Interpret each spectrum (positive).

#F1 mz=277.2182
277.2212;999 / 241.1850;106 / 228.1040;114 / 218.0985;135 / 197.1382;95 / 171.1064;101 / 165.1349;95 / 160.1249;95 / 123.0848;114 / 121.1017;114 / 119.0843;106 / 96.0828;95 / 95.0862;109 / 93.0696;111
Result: Ion formula C18H29O2+; adduct and structure open. A better scan would help confirm this. tR 4.4 min.

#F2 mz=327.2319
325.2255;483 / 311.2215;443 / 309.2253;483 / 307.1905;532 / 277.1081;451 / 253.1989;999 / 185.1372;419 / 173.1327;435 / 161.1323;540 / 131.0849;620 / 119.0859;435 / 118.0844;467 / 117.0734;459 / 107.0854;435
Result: Best ion formula, uncertain: C22H31O2+. A better scan would help confirm this. tR 4.4 min.

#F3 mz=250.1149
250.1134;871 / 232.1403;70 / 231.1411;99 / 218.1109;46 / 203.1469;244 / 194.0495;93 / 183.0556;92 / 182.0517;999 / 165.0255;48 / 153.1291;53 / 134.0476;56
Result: Tentatively N-(3-methylbut-2-enyl)-2-methylsulfanyl-7H-purin-6-amine, CSc1nc(NCC=C(C)C)c2[nH]cnc2n1 (C11H15N5S, [M+H]+). tR 4.5 min.
Peak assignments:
  250.1134: C11H16N5S+ (precursor)
  194.0495: C7H8N5S+ loss of C4H8
  182.0517: C6H8N5S+ loss of C5H8
  165.0255: C6H5N4S+ loss of C5H11N
  134.0476: C5H4N5+
Ranked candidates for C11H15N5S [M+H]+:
  56% N-(3-methylbut-2-enyl)-2-methylsulfanyl-7H-purin-6-amine, CSc1nc(NCC=C(C)C)c2[nH]cnc2n1
  44% none of these

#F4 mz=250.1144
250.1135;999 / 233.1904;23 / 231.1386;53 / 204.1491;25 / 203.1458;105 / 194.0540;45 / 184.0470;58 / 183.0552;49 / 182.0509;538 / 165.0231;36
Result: Tentatively N-(3-methylbut-2-enyl)-2-methylsulfanyl-7H-purin-6-amine, CSc1nc(NCC=C(C)C)c2[nH]cnc2n1 (C11H15N5S, [M+H]+). tR 4.5 min.
Peak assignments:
  250.1135: C11H16N5S+ (precursor)
  182.0509: C6H8N5S+ loss of C5H8
  165.0231: C6H5N4S+ loss of C5H11N
Ranked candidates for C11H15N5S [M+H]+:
  57% N-(3-methylbut-2-enyl)-2-methylsulfanyl-7H-purin-6-amine, CSc1nc(NCC=C(C)C)c2[nH]cnc2n1
  43% none of these

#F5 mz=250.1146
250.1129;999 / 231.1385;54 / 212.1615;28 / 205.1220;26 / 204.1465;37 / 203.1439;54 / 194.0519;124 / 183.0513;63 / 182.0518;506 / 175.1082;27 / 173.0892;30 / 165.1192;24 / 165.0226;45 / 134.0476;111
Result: Tentatively N-(3-methylbut-2-enyl)-2-methylsulfanyl-7H-purin-6-amine, CSc1nc(NCC=C(C)C)c2[nH]cnc2n1 (C11H15N5S, [M+H]+). tR 4.5 min.
Peak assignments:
  250.1129: C11H16N5S+ (precursor)
  194.0519: C7H8N5S+ loss of C4H8
  182.0518: C6H8N5S+ loss of C5H8
  165.0226: C6H5N4S+ loss of C5H11N
  134.0476: C5H4N5+
Ranked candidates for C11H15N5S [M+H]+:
  54% N-(3-methylbut-2-enyl)-2-methylsulfanyl-7H-purin-6-amine, CSc1nc(NCC=C(C)C)c2[nH]cnc2n1
  46% none of these

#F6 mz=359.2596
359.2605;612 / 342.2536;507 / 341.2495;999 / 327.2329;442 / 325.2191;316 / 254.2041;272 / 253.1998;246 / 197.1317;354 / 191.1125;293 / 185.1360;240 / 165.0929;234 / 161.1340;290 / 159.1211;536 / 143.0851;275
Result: Ion formula C23H35O3+; adduct and structure open. tR 4.5 min.

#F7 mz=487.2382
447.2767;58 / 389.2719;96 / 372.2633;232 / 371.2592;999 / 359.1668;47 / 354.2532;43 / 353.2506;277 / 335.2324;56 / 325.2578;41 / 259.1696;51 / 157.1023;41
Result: Best ion formula, uncertain: C24H39O8S+. A better scan would help confirm this. tR 4.6 min.

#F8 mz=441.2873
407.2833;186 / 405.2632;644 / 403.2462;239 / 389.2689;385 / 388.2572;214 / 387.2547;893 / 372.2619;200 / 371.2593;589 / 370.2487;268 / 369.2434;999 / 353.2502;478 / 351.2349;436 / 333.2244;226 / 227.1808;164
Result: C24H41O7+; most likely C24H40O7 as [M+H]+. No structure assigned. tR 4.6 min.

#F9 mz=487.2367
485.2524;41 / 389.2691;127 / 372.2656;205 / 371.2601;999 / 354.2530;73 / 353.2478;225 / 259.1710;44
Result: C24H39O8S+; most likely C24H38O8S as [M+H]+. No structure assigned. Likely class: Steroids and steroid derivatives. tR 4.6 min.
Peak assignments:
  389.2691: C24H37O4+ loss of H2O4S
  371.2601: C21H39O3S+
  259.1710: C17H23O2+
Ranked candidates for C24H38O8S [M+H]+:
  32% CC(CCC(=O)O)C1CCC2C3C(OS(=O)(=O)O)CC4CC(=O)CCC4(C)C3CC(O)C12C
  4% CC(CCC(=O)O)C1CCC2C3C(O)CC4CC(=O)CCC4(C)C3CC(OS(=O)(=O)O)C12C (in silico)
  3% CC(CCC(=O)O)C1CCC2C3C(O)C=C4CC(OS(=O)(=O)O)CCC4(C)C3CC(O)C12C (in silico)
  61% none of these

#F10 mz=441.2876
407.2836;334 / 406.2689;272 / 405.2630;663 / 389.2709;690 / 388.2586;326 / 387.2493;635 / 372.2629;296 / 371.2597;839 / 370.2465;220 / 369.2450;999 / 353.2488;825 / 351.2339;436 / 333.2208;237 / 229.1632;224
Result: Best ion formula, uncertain: C24H41O7+. tR 4.6 min.

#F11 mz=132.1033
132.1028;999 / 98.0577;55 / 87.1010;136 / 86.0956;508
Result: C6H14NO2+; most likely C6H13NO2 as [M+H]+. No structure assigned. Likely class: Carboxylic acids and derivatives. tR 4.6 min.
Peak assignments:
  132.1028: C6H14NO2+ (precursor)
  86.0956: C5H12N+ loss of CH2O2
Ranked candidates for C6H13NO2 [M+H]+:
  30% Isoleucine, CCC(C)C(N)C(=O)O
  5% Leucine, CC(C)CC(N)C(=O)O
  65% none of these

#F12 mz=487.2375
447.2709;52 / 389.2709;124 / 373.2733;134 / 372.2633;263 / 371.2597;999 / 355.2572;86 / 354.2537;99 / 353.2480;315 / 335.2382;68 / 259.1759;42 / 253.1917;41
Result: Best ion formula, uncertain: C24H39O8S+. A better scan would help confirm this. tR 4.6 min.

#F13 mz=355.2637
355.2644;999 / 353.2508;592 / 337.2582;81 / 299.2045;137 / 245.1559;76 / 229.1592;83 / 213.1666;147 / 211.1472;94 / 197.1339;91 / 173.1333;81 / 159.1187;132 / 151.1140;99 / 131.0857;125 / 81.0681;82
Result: Ion formula C24H35O2+; adduct and structure open. A better scan would help confirm this. tR 4.6 min.

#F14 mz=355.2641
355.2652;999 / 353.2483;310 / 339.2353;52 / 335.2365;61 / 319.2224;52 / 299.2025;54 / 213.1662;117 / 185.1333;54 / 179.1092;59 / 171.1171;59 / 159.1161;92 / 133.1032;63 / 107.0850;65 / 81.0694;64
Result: Best ion formula, uncertain: C24H35O2+. tR 4.6 min.
Peak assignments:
  355.2652: C24H35O2+ (precursor)
  339.2353: C23H31O2+ loss of CH4
  299.2025: C20H27O2+ loss of C4H8
  213.1662: C16H21+
  185.1333: C14H17+
  179.1092: C11H15O2+
  171.1171: C13H15+
  133.1032: C10H13+
  107.0850: C8H11+
  81.0694: C6H9+
Ranked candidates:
  8% Apocholic acid, CC(CCC(=O)O)C1CCC2=C3CCC4CC(O)CCC4(C)C3CC(O)C21C as [M+H-2H2O]+
  5% CC(CCC(=O)O)C1CCC2C3=CC=C4CCCCC4(C)C3=CCC21C as [M+H]+
  4% CC(CCC(=O)O)C1CCC2C3=CCC4=CCCCC4(C)C3=CCC21C as [M+H]+
  83% none of these

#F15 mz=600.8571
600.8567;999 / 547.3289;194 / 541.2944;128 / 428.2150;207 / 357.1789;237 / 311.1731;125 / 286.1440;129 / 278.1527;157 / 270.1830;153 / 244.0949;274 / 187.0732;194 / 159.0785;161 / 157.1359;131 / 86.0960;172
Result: Small ions: 157.1359 C8H17N2O+, 86.0960 C5H12N+. Formula: undetermined. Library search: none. tR 4.6 min.

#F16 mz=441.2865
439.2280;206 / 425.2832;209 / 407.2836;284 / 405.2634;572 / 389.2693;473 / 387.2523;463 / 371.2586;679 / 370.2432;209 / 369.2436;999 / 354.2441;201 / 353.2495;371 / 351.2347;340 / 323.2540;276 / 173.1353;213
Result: Ion formula C24H41O7+; adduct and structure open. tR 4.6 min.

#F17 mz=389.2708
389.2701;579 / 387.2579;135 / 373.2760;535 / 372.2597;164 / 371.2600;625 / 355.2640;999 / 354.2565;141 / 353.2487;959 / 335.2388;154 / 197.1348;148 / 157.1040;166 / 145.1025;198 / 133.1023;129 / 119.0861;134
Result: Ion formula C24H37O4+; adduct and structure open. Likely class: Steroids and steroid derivatives. tR 4.7 min.
Peak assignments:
  389.2701: C24H37O4+ (precursor)
  371.2600: C24H35O3+ loss of H2O
  353.2487: C24H33O2+ loss of 2 H2O
  335.2388: C24H31O+ loss of 3 H2O
  197.1348: C15H17+
  145.1025: C11H13+
  133.1023: C10H13+
  119.0861: C9H11+

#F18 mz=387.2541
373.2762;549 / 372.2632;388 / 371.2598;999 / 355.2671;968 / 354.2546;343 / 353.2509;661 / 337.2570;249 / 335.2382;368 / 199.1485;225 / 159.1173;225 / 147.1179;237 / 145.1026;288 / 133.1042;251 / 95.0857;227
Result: Best ion formula, uncertain: C24H35O4+. tR 4.7 min.

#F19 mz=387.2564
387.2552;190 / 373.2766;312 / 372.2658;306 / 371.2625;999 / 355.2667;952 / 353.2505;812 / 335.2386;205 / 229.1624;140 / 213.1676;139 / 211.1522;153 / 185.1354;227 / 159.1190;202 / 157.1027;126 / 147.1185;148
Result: Best ion formula, uncertain: C24H35O4+. tR 4.8 min.

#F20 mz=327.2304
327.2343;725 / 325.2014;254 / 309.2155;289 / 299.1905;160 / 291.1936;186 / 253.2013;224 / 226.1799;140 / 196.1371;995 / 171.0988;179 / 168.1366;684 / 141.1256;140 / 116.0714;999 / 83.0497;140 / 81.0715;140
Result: Small ions: 116.0714 C5H10NO2+, 81.0715 C6H9+. Formula: undetermined. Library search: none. tR 4.8 min.

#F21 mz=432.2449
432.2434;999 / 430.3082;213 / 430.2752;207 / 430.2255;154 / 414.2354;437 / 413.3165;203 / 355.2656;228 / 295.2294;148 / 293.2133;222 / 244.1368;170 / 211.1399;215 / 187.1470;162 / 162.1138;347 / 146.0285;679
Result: Neutral losses: H2O to 414.2354. Formula: undetermined. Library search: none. tR 4.9 min.

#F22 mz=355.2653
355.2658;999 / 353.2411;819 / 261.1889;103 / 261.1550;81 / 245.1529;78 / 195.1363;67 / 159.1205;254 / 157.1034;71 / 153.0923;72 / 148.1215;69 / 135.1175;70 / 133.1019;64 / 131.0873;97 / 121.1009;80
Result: Best ion formula, uncertain: C24H35O2+. tR 4.9 min.

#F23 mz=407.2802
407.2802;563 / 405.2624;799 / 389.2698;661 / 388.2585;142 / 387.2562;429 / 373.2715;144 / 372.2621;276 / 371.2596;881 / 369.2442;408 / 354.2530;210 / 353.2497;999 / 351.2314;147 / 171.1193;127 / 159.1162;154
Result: Tentatively 3-Dehydrocholic acid, CC(CCC(=O)O)C1CCC2C3C(O)CC4CC(=O)CCC4(C)C3CC(O)C12C or a related isomer (C24H38O5, [M+H]+). Likely class: Steroids and steroid derivatives. tR 5.0 min.
Peak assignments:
  407.2802: C24H39O5+ (precursor)
  389.2698: C24H37O4+ loss of H2O
  371.2596: C24H35O3+ loss of 2 H2O
  353.2497: C24H33O2+ loss of 3 H2O
  171.1193: C13H15+
  159.1162: C12H15+
Ranked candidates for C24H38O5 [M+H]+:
  24% 3-Dehydrocholic acid, CC(CCC(=O)O)C1CCC2C3C(O)CC4CC(=O)CCC4(C)C3CC(O)C12C
  76% none of these

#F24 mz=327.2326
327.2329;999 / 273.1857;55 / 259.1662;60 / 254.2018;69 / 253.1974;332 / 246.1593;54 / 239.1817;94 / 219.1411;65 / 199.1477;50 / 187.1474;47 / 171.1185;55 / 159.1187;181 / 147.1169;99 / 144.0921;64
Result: Best ion formula, uncertain: C22H31O2+. tR 5.0 min.
Peak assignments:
  327.2329: C22H31O2+ (precursor)
  273.1857: C18H25O2+ loss of C4H6
  253.1974: C19H25+ loss of C3H6O2
  239.1817: C18H23+ loss of C4H8O2
  219.1411: C14H19O2+
  199.1477: C15H19+
  187.1474: C14H19+
  171.1185: C13H15+
  159.1187: C12H15+
  147.1169: C11H15+

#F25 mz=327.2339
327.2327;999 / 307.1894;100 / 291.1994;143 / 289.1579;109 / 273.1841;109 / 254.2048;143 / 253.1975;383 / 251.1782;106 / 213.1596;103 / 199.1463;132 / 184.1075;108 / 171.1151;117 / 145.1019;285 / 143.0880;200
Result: Best ion formula, uncertain: C22H31O2+. tR 5.0 min.

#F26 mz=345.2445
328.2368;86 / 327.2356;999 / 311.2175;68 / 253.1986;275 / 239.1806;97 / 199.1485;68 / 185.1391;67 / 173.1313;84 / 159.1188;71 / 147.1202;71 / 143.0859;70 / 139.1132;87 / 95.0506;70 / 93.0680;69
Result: C22H33O3+; most likely C22H36O5 as [M+H-2H2O]+. No structure assigned. Likely class: Steroids and steroid derivatives. tR 5.0 min.
Peak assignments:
  327.2356: C22H31O2+ loss of H2O
  253.1986: C19H25+ loss of C3H8O3
  239.1806: C18H23+
  199.1485: C15H19+
  159.1188: C12H15+
  143.0859: C11H11+
  139.1132: C9H15O+
  95.0506: C6H7O+
Ranked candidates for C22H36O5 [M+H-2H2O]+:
  8% Bisnorcholic acid, CC(C(=O)O)C1CCC2C3C(O)CC4CC(O)CCC4(C)C3CC(O)C12C
  7% Dinoravicholic acid, CC(C(=O)O)C1C(O)CC2C3C(O)CC4CC(O)CCC4(C)C3CCC21C
  85% none of these

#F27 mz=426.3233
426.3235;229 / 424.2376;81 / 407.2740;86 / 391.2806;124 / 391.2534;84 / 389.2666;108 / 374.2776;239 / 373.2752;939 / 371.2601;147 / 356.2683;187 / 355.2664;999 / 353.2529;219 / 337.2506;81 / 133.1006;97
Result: [M+NH4]+ of C24H40O5; probably cholic acid, CC(CCC(=O)O)C1CCC2C3C(O)CC4CC(O)CCC4(C)C3CC(O)C12C or a near isomer. Likely class: Steroids and steroid derivatives. tR 5.1 min.
Peak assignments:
  426.3235: C24H44NO5+ (precursor)
  373.2752: C24H37O3+ loss of 2 H2O + NH3
  355.2664: C24H35O2+ loss of H9NO3
  133.1006: C10H13+
Ranked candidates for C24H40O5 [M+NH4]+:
  14% cholic acid, CC(CCC(=O)O)C1CCC2C3C(O)CC4CC(O)CCC4(C)C3CC(O)C12C
  6% Muricholic acid, CC(CCC(=O)O)C1CCC2C3C(O)C(O)C4CC(O)CCC4(C)C3CCC12C
  4% 1,3,12-Trihydroxycholan-24-oic acid, CC(CCC(=O)O)C1CCC2C3CCC4CC(O)CC(O)C4(C)C3CC(O)C12C
  76% none of these

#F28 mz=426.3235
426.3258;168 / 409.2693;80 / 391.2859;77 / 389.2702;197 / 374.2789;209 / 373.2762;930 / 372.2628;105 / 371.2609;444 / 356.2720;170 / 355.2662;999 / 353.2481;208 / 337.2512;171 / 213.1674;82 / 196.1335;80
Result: [M+NH4]+ of C24H40O5; probably cholic acid, CC(CCC(=O)O)C1CCC2C3C(O)CC4CC(O)CCC4(C)C3CC(O)C12C or a near isomer. Likely class: Steroids and steroid derivatives. tR 5.1 min.
Peak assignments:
  426.3258: C24H44NO5+ (precursor)
  391.2859: C24H39O4+ loss of H2O + NH3
  373.2762: C24H37O3+ loss of 2 H2O + NH3
  355.2662: C24H35O2+ loss of H9NO3
  213.1674: C16H21+
  196.1335: C11H18NO2+
Ranked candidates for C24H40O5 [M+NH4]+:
  14% cholic acid, CC(CCC(=O)O)C1CCC2C3C(O)CC4CC(O)CCC4(C)C3CC(O)C12C
  6% Muricholic acid, CC(CCC(=O)O)C1CCC2C3C(O)C(O)C4CC(O)CCC4(C)C3CCC12C
  4% 1,3,12-Trihydroxycholan-24-oic acid, CC(CCC(=O)O)C1CCC2C3CCC4CC(O)CC(O)C4(C)C3CC(O)C12C
  76% none of these

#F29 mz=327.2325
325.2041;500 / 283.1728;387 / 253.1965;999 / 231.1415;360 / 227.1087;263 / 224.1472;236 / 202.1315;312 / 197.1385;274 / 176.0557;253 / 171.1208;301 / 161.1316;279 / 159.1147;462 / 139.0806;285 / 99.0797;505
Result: Best ion formula, uncertain: C22H31O2+. A better scan would help confirm this. tR 5.1 min.

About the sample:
Sample origin: Mus musculus
Mass spectrometer: maXis
Preparation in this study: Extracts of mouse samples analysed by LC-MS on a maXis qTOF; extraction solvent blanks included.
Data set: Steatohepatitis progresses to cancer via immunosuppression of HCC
Tags: HCC, NAFLD, NASH
